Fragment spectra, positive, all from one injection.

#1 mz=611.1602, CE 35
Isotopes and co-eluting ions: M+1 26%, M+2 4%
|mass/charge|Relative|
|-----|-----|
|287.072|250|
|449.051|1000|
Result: Ion formula C27H31O16+; adduct and structure open. A better scan would help confirm this. Some main peaks are unassigned, so the spectrum may be mixed. Retention time: 36.5 min.

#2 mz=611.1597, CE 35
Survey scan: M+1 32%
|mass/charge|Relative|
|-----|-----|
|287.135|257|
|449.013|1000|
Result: Ion formula C27H31O16+; adduct and structure open. A better scan would help confirm this. Some main peaks are unassigned, so the spectrum may be mixed. Retention time: 36.6 min.

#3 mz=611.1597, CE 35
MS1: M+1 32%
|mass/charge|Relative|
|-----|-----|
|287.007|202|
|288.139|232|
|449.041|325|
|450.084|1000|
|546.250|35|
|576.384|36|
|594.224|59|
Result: Ion formula C27H31O16+; adduct and structure open. A better scan would help confirm this. Some main peaks are unassigned, so the spectrum may be mixed. Retention time: 36.6 min.

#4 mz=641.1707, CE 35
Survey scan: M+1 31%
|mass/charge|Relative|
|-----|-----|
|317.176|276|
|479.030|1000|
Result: Ion formula probably C28H33O17+. Confidence 0.65. Retention time: 36.6 min.
Fragment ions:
317.176: C19H25O4+
479.030: C16H15O17+

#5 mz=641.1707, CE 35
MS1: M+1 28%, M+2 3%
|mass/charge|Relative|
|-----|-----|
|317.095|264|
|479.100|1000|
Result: Ion formula probably C28H33O17+. A better scan would help confirm this. Retention time: 36.6 min.

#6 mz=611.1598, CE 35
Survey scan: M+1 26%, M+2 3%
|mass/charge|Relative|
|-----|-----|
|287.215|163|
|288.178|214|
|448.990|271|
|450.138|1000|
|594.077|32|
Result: Ion formula C27H31O16+; adduct and structure open. A better scan would help confirm this. Confidence 0.97. Retention time: 36.6 min.
Fragment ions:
450.138: C18H26O13+•

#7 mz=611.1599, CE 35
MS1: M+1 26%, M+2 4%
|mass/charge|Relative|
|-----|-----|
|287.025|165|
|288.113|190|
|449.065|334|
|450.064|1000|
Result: Ion formula C27H31O16+; adduct and structure open. A better scan would help confirm this. Confidence 0.97. Retention time: 36.6 min.
Fragment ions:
287.025: C7H11O12+
450.064: C16H18O15+•

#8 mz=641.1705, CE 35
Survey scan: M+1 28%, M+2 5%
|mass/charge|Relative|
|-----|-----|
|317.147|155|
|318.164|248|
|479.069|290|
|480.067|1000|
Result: Ion formula probably C28H33O17+. A better scan would help confirm this. Some main peaks are unassigned, so the spectrum may be mixed. Retention time: 36.7 min.

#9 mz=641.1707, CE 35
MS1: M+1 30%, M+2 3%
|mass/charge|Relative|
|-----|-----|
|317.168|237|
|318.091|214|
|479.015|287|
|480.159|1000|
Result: Ion formula probably C28H33O17+. A better scan would help confirm this. Retention time: 36.7 min.

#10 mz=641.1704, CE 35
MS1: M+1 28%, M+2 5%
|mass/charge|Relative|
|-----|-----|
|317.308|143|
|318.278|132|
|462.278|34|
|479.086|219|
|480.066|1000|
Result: Ion formula probably C28H33O17+. A better scan would help confirm this. Some main peaks are unassigned, so the spectrum may be mixed. Retention time: 36.8 min.

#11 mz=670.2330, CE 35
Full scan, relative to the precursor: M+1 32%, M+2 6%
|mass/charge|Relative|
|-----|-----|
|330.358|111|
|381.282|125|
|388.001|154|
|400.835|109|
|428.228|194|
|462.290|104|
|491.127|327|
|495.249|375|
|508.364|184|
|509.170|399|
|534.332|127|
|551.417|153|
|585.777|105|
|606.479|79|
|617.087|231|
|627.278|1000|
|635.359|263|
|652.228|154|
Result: Ion formula probably C30H40NO16+. Some main peaks are unassigned, so the spectrum may be mixed. Retention time: 36.8 min.

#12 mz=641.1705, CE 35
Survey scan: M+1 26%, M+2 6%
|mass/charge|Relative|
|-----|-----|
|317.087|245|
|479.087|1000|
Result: Ion formula probably C28H33O17+. A better scan would help confirm this. Retention time: 37.0 min.

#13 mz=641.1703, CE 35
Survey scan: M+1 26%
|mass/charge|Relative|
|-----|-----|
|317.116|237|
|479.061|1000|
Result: Ion formula probably C28H33O17+. A better scan would help confirm this. Some main peaks are unassigned, so the spectrum may be mixed. Retention time: 37.0 min.

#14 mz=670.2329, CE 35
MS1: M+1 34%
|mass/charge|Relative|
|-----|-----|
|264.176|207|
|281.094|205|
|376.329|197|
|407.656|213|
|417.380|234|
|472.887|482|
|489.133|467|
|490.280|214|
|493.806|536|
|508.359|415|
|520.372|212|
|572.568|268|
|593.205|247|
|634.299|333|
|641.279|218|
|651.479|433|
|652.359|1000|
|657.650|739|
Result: Ion formula probably C30H40NO16+. Some main peaks are unassigned, so the spectrum may be mixed. Retention time: 37.0 min.

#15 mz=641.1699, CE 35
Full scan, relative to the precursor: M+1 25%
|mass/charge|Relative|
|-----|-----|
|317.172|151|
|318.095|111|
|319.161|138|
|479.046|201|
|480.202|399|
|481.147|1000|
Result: Ion formula probably C28H33O17+. A better scan would help confirm this. Retention time: 37.1 min.

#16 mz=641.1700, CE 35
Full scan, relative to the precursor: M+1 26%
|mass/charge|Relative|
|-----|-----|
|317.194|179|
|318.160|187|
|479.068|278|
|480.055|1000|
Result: Ion formula probably C28H33O17+. A better scan would help confirm this. Confidence 0.72. Retention time: 37.1 min.
Chance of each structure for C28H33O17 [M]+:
Petunidin 3,5-O-diglucoside, COc1cc(-c2[o+]c3cc(O)cc(OC4OC(CO)C(O)C(O)C4O)c3cc2OC2OC(CO)C(O)C(O)C2O)cc(O)c1O: 0.18
COc1cc(-c2[o+]c3cc(OC4OC(CO)C(O)C(O)C4O)cc(O)c3cc2OC2OC(CO)C(O)C(O)C2O)cc(O)c1O: 0.04
other: 0.78
Fragment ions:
479.068: C17H19O16+
480.055: C20H16O14+•

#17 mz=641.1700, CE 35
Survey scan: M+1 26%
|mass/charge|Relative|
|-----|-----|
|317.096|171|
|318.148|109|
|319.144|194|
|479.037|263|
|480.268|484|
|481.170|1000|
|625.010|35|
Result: Ion formula probably C28H33O17+. A better scan would help confirm this. Confidence 0.72. Retention time: 37.1 min.
Chance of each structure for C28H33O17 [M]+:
Petunidin 3,5-O-diglucoside, COc1cc(-c2[o+]c3cc(O)cc(OC4OC(CO)C(O)C(O)C4O)c3cc2OC2OC(CO)C(O)C(O)C2O)cc(O)c1O: 0.18
COc1cc(-c2[o+]c3cc(OC4OC(CO)C(O)C(O)C4O)cc(O)c3cc2OC2OC(CO)C(O)C(O)C2O)cc(O)c1O: 0.04
other: 0.78
Fragment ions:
317.096: C24H13O+
318.148: C18H22O5+•
481.170: C23H29O11+

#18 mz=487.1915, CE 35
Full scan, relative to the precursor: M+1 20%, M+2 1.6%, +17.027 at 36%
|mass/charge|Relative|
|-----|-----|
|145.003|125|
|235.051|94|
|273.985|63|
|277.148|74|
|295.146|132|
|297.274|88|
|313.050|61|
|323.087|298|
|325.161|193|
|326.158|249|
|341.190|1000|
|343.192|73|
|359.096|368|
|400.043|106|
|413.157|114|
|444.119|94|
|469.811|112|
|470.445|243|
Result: Formula: undetermined. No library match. Retention time: 37.1 min.

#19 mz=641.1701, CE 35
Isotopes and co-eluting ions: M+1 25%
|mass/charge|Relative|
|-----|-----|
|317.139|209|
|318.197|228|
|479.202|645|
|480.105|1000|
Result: Ion formula probably C28H33O17+. A better scan would help confirm this. Confidence 0.72. Retention time: 37.1 min.
Chance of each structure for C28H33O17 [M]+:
Petunidin 3,5-O-diglucoside, COc1cc(-c2[o+]c3cc(O)cc(OC4OC(CO)C(O)C(O)C4O)c3cc2OC2OC(CO)C(O)C(O)C2O)cc(O)c1O: 0.18
COc1cc(-c2[o+]c3cc(OC4OC(CO)C(O)C(O)C4O)cc(O)c3cc2OC2OC(CO)C(O)C(O)C2O)cc(O)c1O: 0.04
other: 0.78
Fragment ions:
317.139: C18H21O5+
318.197: C23H26O+•
480.105: C25H20O10+•

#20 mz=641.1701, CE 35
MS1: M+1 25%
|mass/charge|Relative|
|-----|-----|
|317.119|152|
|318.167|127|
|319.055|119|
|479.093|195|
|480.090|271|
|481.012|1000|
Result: Ion formula probably C28H33O17+. A better scan would help confirm this. Some main peaks are unassigned, so the spectrum may be mixed. Retention time: 37.1 min.

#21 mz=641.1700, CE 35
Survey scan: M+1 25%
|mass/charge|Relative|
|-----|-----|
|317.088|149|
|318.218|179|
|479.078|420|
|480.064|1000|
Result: Ion formula probably C28H33O17+. A better scan would help confirm this. Some main peaks are unassigned, so the spectrum may be mixed. Retention time: 37.2 min.

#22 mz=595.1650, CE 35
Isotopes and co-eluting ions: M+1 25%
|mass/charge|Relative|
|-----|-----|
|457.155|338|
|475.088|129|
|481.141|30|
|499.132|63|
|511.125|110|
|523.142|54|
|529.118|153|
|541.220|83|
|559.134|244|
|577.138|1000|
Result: Ion formula probably C27H31O15+. Some main peaks are unassigned, so the spectrum may be mixed. Retention time: 37.2 min.

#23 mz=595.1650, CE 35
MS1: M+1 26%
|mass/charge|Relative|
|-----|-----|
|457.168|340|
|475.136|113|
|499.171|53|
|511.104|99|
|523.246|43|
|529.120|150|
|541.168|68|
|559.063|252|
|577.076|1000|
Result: Ion formula probably C27H31O15+. A better scan would help confirm this. Some main peaks are unassigned, so the spectrum may be mixed. Retention time: 37.2 min.

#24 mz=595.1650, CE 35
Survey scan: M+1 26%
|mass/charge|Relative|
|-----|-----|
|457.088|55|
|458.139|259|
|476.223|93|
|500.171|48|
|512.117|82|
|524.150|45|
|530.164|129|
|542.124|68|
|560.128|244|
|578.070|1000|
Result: Ion formula probably C27H31O15+. A better scan would help confirm this. Some main peaks are unassigned, so the spectrum may be mixed. Retention time: 37.2 min.

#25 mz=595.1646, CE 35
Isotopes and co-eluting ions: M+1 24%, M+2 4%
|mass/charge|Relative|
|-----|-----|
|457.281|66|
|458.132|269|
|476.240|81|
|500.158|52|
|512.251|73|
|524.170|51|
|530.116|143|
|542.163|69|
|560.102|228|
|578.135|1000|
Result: Ion formula probably C27H31O15+. A better scan would help confirm this. Retention time: 37.3 min.

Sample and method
Listed for the study as a whole: Petroselinum crispum, blank sample
Instrument: LTQ-FT (Thermo Fisher Scientific)
Sample metadata: tissue: shoot; cultivar: Paramount; treatment: greenhouse grown; organism: Petroselinum crispum
Title: LC-MS analysis of parsley
Repository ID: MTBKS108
